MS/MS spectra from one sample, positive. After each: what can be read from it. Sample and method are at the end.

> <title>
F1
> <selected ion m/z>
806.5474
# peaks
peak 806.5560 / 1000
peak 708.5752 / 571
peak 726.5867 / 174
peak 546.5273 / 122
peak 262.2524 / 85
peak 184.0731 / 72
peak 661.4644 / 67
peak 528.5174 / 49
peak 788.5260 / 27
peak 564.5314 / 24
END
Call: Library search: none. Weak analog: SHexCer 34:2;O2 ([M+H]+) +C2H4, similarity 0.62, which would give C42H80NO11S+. No confident formula. It comes off at 5.2 min.

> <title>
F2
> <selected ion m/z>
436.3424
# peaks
peak 436.3425 / 1000 precursor
peak 391.2821 / 387 C24H39O4+ (C2H7N lost)
peak 149.0218 / 376
peak 419.3159 / 291 C26H43O4+ (NH3 lost)
peak 377.1286 / 97
peak 167.0343 / 62 C8H7O4+
peak 279.1488 / 50
peak 261.0425 / 39
peak 279.1643 / 37
peak 113.1348 / 33
END
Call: Ion C26H46NO4+, likely [M+NH4]+ of C26H42O4; structure open. Class: Benzene and substituted derivatives. This scan alone may not settle the call. It comes off at 5.1 min.

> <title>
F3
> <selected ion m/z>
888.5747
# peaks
peak 389.3045 / 1000 C25H41O3+
peak 888.5735 / 671 precursor
peak 385.2748 / 604 C25H37O3+
peak 871.5568 / 544
peak 853.5189 / 119
peak 853.5566 / 114 C50H80NO8P+•
peak 611.5087 / 82
END
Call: Ion formula probably C50H83NO10P+. It comes off at 5.2 min.

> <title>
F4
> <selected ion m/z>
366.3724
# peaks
peak 88.1126 / 1000 C5H14N+
peak 366.3708 / 310 precursor
END
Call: Tentatively N-pentylnonadec-9-enamide, CCCCCCCCCC=CCCCCCCCC(=O)NCCCCC or a related isomer (C24H47NO, [M+H]+). This scan alone may not settle the call. It comes off at 5.2 min.
Structure candidates for C24H47NO [M+H]+, most likely first: 0.14 N-pentylnonadec-9-enamide, CCCCCCCCCC=CCCCCCCCC(=O)NCCCCC | 0.86 none of these

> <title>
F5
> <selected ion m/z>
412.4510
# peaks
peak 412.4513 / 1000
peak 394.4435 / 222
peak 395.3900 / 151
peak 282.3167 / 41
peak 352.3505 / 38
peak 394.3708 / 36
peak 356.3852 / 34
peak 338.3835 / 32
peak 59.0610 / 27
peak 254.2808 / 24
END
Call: Ion C27H58NO+, likely [M+H]+ of C27H57NO; structure open. It comes off at 5.1 min.

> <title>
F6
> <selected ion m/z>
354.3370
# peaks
peak 354.3383 / 1000 precursor
peak 268.3004 / 145 C18H38N+ (C4H6O2 lost)
peak 312.3302 / 138
peak 254.2827 / 120 C17H36N+ (C5H8O2 lost)
peak 298.3113 / 80 C19H40NO+ (C3H4O lost)
peak 294.3114 / 30
peak 270.3167 / 23 C18H40N+ (C4H4O2 lost)
peak 284.2922 / 18
peak 338.3423 / 12
peak 337.2306 / 12
END
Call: Ion formula probably C22H44NO2+. This scan alone may not settle the call. It comes off at 5.1 min.

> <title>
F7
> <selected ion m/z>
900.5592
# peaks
peak 623.5030 / 1000
peak 900.5637 / 222 precursor
peak 883.5358 / 191 C47H80O13P+ (NH3 lost)
END
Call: Ion C47H83NO13P+, likely [M+NH4]+ of C47H79O13P; structure open. Class: Glycerophospholipids. It comes off at 5.2 min.

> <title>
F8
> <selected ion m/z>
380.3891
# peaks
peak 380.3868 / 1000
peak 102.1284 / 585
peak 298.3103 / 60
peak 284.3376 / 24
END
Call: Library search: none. Formula candidates: C25H50NO+, score 0.67. The first would be C25H49NO as [M+H]+. Under C25H50NO+: assigned ions: 298.3103 C19H40NO+, 102.1284 C6H16N+. It comes off at 5.4 min.

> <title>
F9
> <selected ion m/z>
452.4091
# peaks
peak 452.4060 / 1000 precursor
peak 182.1172 / 323 C10H16NO2+
peak 100.0387 / 46 C4H6NO2+
peak 394.4066 / 23 C26H52NO+ (C2H2O2 lost)
peak 434.4072 / 13
END
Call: Ion C28H54NO3+, likely [M+H]+ of C28H53NO3; structure open. It comes off at 5.6 min.
Structure candidates for C28H53NO3 [M+H]+, most likely first: 0.21 CCCCCCCCCCCCCCCCCCOC(=O)CCC(=O)NC1CCCCC1 (in silico) | 0.79 none of these

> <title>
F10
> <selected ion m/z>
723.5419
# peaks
peak 723.5425 / 1000 precursor
peak 664.4683 / 265 C36H68NNaO6P+ (C3H9N lost)
peak 540.4743 / 179
END
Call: Tentatively the lipid SM 34:2;O2 (C39H77N2O6P, [M+Na]+). It comes off at 5.3 min.

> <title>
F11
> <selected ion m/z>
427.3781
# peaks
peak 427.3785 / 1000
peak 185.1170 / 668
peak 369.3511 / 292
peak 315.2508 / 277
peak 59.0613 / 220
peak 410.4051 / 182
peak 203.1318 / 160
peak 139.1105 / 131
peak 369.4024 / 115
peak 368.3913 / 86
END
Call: Ion C26H51O4+, likely [M+H]+ of C26H50O4; structure open. It comes off at 5.5 min.

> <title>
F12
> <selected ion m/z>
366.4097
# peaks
peak 88.1132 / 1000 C5H14N+
peak 366.4081 / 481 precursor
peak 284.3314 / 79 C19H42N+ (C6H10 lost)
END
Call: Ion formula probably C25H52N+. It comes off at 5.1 min.

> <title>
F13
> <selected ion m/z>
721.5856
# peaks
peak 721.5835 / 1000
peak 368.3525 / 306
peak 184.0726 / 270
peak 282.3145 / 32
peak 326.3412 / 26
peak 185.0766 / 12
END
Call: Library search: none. Formula candidates: C39H82N2O7P+, score 0.44. It comes off at 5.5 min.

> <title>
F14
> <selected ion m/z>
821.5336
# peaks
peak 339.2888 / 1000 C21H39O3+
peak 821.5300 / 848 precursor
peak 385.2746 / 534 C25H37O3+
peak 356.3909 / 84
peak 803.5195 / 63 C46H76O9P+ (H2O lost)
peak 763.5540 / 56
peak 631.4459 / 41 C38H64O5P+ (C8H14O5 lost)
END
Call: Ion formula probably C46H78O10P+. It comes off at 5.1 min.

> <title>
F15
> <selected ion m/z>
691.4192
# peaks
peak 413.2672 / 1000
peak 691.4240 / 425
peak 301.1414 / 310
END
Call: Ion formula probably C40H60NaO8+. It comes off at 5.1 min.

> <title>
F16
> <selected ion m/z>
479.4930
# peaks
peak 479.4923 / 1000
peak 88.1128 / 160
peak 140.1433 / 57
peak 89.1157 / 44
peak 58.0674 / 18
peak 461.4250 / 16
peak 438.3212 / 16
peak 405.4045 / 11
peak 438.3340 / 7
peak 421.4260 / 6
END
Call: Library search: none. Formula candidates: C31H63N2O+, score 0.33. Fragments with one fitting formula: 140.1433 C9H18N+, 88.1128 C5H14N+. It comes off at 5.3 min.

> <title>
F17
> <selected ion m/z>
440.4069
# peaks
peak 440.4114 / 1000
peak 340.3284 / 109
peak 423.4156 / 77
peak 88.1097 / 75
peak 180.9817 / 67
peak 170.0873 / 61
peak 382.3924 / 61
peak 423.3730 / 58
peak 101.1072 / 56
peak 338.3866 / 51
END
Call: Ion formula probably C27H54NO3+. This scan alone may not settle the call. It comes off at 5.3 min.

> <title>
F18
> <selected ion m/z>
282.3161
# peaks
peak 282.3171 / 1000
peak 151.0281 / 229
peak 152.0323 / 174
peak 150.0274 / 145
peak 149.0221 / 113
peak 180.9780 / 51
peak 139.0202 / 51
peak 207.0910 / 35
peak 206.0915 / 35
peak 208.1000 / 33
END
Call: Ion formula C19H40N+; adduct and structure open. May be an in-source fragment. It comes off at 5.6 min.

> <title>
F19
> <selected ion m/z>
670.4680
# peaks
peak 653.4408 / 1000 C40H61O7+ (NH3 lost)
peak 670.4665 / 561 precursor
peak 119.0853 / 141 C9H11+
peak 533.3794 / 136 C32H53O6+ (C8H11NO lost)
peak 413.3277 / 78 C24H45O5+
END
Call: Ion C40H64NO7+, likely [M+NH4]+ of C40H60O7; structure open. It comes off at 5.4 min.
Structure candidates for C40H60O7 [M+NH4]+, most likely first: 0.30 CCCCCCCCCCCCCCCCCC(=O)OCC(O)C1OC(c2ccc(C)cc2)OC2COC(c3ccc(C)cc3)OC21 | 0.03 CCCCCCCCCCCCCCCCCC(=O)OCC(O)C1OC(c2ccc(C)c(C)c2)OC2COC(c3ccccc3)OC21 (in silico) | 0.03 CCCCCCCCCCCCCCCC(=O)OCC(O)C1OC(c2ccc(CC)cc2)OC2COC(c3ccc(CC)cc3)OC21 (in silico) | 0.64 none of these

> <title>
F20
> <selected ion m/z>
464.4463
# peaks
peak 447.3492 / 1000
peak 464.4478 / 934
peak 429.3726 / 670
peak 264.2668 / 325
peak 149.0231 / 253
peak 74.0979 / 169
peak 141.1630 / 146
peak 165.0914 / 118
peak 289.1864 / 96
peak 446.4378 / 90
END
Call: Ion formula probably C30H58NO2+. This ion alone may not settle the call. Much of the strong signal is not assigned to this ion. It comes off at 5.5 min.

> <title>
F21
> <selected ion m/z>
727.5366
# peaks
peak 727.5346 / 1000 precursor
peak 668.4628 / 225 C35H68NNaO7P+ (C3H9N lost)
peak 544.4698 / 132
peak 709.5875 / 52
peak 547.5250 / 21
peak 546.5320 / 12
peak 262.2490 / 10 C16H33NNa+
peak 263.2581 / 10
END
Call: Probably SM 33:1;O3, C38H77N2O7P, as [M+Na]+. It comes off at 5.2 min.

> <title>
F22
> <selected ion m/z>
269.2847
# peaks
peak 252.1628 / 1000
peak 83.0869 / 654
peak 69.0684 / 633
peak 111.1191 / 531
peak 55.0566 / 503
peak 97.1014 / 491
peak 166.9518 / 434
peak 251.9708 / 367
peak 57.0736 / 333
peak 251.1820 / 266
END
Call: Ion formula probably C18H37O+. It comes off at 5.3 min.

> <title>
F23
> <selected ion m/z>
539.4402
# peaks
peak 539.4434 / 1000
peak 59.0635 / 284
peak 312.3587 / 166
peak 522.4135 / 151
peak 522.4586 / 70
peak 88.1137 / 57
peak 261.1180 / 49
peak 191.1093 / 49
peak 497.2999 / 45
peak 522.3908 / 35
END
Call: Ion formula probably C31H59N2O5+. This ion alone may not settle the call. It comes off at 5.4 min.

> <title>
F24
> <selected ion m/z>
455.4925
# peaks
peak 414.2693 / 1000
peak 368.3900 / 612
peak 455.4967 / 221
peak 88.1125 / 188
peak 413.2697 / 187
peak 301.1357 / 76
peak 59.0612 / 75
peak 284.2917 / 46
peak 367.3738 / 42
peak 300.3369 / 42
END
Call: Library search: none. No confident formula. Fragments with one fitting formula: 88.1125 C5H14N+, 59.0612 C2H7N2+. It comes off at 5.3 min.

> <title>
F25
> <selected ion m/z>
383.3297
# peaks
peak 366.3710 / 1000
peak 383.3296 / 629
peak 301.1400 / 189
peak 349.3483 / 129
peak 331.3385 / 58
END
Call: Ion formula probably C27H43O+. This spectrum alone may not be enough to confirm it. Much of the strong signal is not assigned to this ion. It comes off at 5.4 min.

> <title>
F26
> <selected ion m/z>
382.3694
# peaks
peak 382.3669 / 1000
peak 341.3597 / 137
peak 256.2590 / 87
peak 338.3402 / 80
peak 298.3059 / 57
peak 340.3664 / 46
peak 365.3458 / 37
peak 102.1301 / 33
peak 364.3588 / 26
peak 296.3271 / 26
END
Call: Ion formula probably C24H48NO2+. It comes off at 5.4 min.

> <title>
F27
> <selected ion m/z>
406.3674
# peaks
peak 406.3704 / 1000 precursor
peak 282.3146 / 606 C19H40N+ (C7H8O2 lost)
peak 125.0610 / 67
peak 149.0309 / 34
peak 389.3333 / 27
peak 59.0649 / 25
END
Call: Ion C26H48NO2+, likely [M+H]+ of C26H47NO2; structure open. This scan alone may not settle the call. It comes off at 5.1 min.

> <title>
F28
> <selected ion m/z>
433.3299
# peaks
peak 433.3313 / 1000 precursor
peak 149.0233 / 295 C8H5O3+
peak 416.2269 / 121
peak 85.1001 / 120 C6H13+
peak 275.1645 / 117 C17H23O3+ (C10H22O lost)
peak 289.1758 / 85
peak 71.0872 / 72
peak 57.0723 / 59
peak 127.1471 / 46 C9H19+
peak 141.1627 / 44 C10H21+
END
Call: Ion C27H45O4+, likely [M+H]+ of C27H44O4; structure open. Class: Benzene and substituted derivatives. This scan alone may not settle the call. It comes off at 5.1 min.

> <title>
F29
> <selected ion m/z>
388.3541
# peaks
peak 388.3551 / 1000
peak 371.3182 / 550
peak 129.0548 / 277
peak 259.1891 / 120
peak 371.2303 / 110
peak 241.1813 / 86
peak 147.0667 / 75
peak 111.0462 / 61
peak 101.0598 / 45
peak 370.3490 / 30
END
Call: Ion formula C24H47NNaO+; adduct and structure open. This ion alone may not settle the call. It comes off at 5.4 min.

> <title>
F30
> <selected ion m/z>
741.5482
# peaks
peak 741.5524 / 1000 precursor
peak 682.4774 / 272 C36H70NNaO7P+ (C3H9N lost)
peak 558.4853 / 143
peak 388.3594 / 17 C26H46NO+
END
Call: Ion C39H79N2NaO7P+, likely [M+Na]+ of C39H79N2O7P; structure open. It comes off at 5.6 min.

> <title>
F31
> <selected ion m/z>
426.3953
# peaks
peak 426.3942 / 1000 precursor
peak 408.3848 / 122 C26H50NO2+ (H2O lost)
peak 282.3143 / 63 C19H40N+ (C7H12O3 lost)
peak 338.3405 / 42 C22H44NO+ (C4H8O2 lost)
peak 280.2993 / 31 C19H38N+ (C7H14O3 lost)
peak 409.4021 / 28
peak 408.4563 / 24
peak 368.3914 / 22
peak 59.0619 / 20
peak 348.3620 / 15 C24H46N+ (C2H6O3 lost)
END
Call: Ion C26H52NO3+, likely [M+H]+ of C26H51NO3; structure open. This scan alone may not settle the call. It comes off at 5.2 min.

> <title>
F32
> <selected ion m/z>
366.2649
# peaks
peak 88.1126 / 1000 C5H14N+
peak 349.3457 / 317
peak 366.2645 / 302 precursor
peak 331.3350 / 169
END
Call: Ion formula probably C21H36NO4+. This scan alone may not settle the call. It comes off at 5.4 min.

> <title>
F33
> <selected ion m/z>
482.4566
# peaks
peak 464.4426 / 1000 C30H58NO2+ (H2O lost)
peak 264.2676 / 875 C18H34N+
peak 482.4560 / 402 precursor
peak 312.3590 / 52
peak 252.2668 / 48 C17H34N+
peak 446.4532 / 43
peak 282.2733 / 43
END
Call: Tentatively the lipid Cer 30:1;O2 (C30H59NO3, [M+H]+). It comes off at 5.5 min.

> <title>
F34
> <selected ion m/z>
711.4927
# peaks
peak 652.4648 / 1000 C41H64O6+•
peak 528.4734 / 571
peak 709.2405 / 44
END
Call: Ion formula probably C42H67N2O7+. This ion alone may not settle the call. It comes off at 5.4 min.

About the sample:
Sample origin: Mus musculus
Time: 24 weeks of age
Treatment: high-fat diet
Material: dorsal root ganglia
Strain: C57BL/6
Title: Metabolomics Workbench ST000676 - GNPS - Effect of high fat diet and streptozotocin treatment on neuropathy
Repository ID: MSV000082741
